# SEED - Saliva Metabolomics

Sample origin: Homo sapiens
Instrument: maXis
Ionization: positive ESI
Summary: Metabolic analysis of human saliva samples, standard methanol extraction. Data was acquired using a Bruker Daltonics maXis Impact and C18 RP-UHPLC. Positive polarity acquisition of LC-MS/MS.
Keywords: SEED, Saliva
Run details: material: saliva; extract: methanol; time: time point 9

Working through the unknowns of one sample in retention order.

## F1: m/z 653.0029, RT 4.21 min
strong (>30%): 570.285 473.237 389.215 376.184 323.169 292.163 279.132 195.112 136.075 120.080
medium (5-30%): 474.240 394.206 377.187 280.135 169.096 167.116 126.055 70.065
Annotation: Low-mass fragments fit 70.065 C4H8N+. Commonly read as 70.065 (proline immonium), though other structures fit.

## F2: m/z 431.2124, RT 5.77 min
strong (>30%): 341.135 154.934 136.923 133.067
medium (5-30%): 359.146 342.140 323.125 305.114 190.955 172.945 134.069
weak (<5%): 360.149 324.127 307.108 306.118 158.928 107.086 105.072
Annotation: Tentative composition C24H31O7+. Much of the strong signal is not assigned to this ion.

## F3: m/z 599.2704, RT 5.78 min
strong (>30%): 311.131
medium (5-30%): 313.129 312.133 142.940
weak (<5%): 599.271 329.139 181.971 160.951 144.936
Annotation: Candidate ion formulas, none certain: C28H48NaO8S2+ (95% of fragment height).

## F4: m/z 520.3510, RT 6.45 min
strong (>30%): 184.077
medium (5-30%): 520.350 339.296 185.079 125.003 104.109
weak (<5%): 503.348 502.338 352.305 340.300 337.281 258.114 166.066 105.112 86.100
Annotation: Low-mass fragments fit 104.109 C5H14NO+. Commonly read as 104.109 (choline), though other structures fit.

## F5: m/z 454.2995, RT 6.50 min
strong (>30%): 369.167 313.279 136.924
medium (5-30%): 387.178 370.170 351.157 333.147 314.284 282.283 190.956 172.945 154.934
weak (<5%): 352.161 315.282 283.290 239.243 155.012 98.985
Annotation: Tentative composition C21H45NO7P+. A better scan would help confirm this. Much of the strong signal is not assigned to this ion.

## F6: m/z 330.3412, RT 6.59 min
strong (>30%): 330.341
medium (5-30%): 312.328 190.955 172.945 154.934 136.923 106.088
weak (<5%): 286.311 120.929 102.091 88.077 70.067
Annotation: Ion formula C20H44NO2+; adduct and structure open.

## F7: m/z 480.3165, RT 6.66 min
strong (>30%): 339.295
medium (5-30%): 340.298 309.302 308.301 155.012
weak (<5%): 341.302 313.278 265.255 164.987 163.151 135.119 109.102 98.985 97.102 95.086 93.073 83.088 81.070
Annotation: Ion formula C23H47NO7P+; adduct and structure open.

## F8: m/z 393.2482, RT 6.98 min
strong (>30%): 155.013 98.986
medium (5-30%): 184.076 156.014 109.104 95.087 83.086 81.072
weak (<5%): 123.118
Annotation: Low-mass fragments fit 95.087 C7H11+, 83.086 C6H11+.

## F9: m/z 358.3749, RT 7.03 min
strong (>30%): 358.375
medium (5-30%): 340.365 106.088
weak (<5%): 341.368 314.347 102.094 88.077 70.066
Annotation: Mass differences fit H2O to 340.365. Low-mass fragments fit 106.088 C4H12NO2+, 88.077 C4H10NO+, 70.066 C4H8N+.

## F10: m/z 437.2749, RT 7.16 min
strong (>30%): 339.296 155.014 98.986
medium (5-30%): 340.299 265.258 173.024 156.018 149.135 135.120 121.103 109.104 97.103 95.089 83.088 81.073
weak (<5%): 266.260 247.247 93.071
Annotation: Mass differences fit H3PO4 to 339.296. Low-mass fragments fit 121.103 C9H13+, 97.103 C7H13+, 83.088 C6H11+.

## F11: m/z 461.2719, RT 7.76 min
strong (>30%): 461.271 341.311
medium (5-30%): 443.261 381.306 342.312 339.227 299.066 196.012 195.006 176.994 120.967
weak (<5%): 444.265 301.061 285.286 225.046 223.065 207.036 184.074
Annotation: Mass differences fit H2O to 443.261, HPO3 to 381.306.

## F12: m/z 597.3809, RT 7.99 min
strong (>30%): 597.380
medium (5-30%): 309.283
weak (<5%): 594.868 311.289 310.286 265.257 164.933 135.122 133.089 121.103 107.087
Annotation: Low-mass fragments fit 121.103 C9H13+, 107.087 C8H11+.

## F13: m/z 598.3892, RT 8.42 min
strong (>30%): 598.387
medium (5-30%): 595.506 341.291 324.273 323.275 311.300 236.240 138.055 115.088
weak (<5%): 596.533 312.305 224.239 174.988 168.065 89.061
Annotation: Low-mass fragments fit 115.088 C5H11N2O+, 89.061 C4H9O2+. Commonly read as 89.061 (polyethylene glycol unit), though other structures fit.

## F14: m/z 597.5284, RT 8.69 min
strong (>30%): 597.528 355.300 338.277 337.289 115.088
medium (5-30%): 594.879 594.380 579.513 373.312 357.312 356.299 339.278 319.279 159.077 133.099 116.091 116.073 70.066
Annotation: C35H69N2O5+; most likely C35H68N2O5 as [M+H]+. No structure assigned. A better scan would help confirm this. Confidence 0.72.
Peaks:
597.528 = precursor
579.513 = C35H67N2O4+ (H2O lost)
357.312 = C20H41N2O3+
355.300 = C20H39N2O3+
337.289 = C20H37N2O2+
159.077 = C6H11N2O3+
133.099 = C5H13N2O2+
115.088 = C5H11N2O+
70.066 = C4H8N+

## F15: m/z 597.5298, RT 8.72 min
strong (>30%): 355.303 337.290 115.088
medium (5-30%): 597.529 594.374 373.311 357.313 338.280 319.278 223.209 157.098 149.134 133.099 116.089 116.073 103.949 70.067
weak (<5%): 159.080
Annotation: Low-mass fragments fit 149.134 C11H17+, 115.088 C5H11N2O+, 70.067 C4H8N+.
